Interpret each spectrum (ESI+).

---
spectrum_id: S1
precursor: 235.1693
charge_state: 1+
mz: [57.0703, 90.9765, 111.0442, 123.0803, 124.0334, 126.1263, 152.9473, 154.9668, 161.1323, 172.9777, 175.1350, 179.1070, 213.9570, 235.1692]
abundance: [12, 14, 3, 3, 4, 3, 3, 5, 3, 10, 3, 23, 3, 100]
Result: [M+H]+ of C15H22O2, probably 3,5-Ditert-butyl-4-hydroxybenzaldehyde, CC(C)(C)c1cc(C=O)cc(C(C)(C)C)c1O. Retention time: 327 s.

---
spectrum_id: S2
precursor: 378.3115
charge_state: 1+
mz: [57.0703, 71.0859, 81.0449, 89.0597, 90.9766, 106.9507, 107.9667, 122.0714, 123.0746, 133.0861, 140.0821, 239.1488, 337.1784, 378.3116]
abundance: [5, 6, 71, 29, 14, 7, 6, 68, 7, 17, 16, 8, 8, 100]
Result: Best ion formula, uncertain: C22H40N3O2+. Retention time: 328 s.
Assigned peaks: 57.0703 C4H9+ | 71.0859 C5H11+ | 81.0449 C4H5N2+ | 122.0714 C6H8N3+ | 140.0821 C6H10N3O+ | 378.3116 C22H40N3O2+ (precursor)

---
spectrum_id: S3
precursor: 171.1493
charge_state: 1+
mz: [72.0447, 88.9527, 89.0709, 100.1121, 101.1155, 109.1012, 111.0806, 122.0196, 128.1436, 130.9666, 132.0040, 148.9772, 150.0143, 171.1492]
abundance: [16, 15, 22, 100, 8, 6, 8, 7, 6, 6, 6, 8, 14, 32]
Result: C9H19N2O+; most likely C9H18N2O as [M+H]+. No structure assigned. Retention time: 329 s.
Assigned peaks: 72.0447 C3H6NO+ (loss of C6H13N) | 89.0709 C3H9N2O+ (loss of C6H10) | 100.1121 C6H14N+ (loss of C3H5NO) | 109.1012 C8H13+ (loss of CH6N2O) | 111.0806 C7H11O+ (loss of C2H8N2) | 128.1436 C8H18N+ (loss of HNCO) | 171.1492 C9H19N2O+ (precursor)

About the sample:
Organism: Homo sapiens
Mass spectrometer: Q Exactive
Material: stool
Method: positive mode, Q Exactive
Clinical group: schizophrenia
Dataset: Schizophrenia and aging study
Accession: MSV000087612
